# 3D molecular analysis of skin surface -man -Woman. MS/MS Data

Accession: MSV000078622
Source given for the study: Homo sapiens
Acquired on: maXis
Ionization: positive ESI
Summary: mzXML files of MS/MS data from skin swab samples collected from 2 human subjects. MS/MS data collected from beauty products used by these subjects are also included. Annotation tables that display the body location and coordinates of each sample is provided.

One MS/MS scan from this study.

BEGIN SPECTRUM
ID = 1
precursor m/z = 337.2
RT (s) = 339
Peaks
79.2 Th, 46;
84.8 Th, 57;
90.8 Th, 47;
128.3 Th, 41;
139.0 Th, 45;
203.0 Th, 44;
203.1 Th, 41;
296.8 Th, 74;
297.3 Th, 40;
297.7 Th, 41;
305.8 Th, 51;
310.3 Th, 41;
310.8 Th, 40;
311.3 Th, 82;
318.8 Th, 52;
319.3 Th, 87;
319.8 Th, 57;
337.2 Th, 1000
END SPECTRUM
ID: Best ion formula, uncertain: C18H34NaO4+. This spectrum alone may not be enough to confirm it.
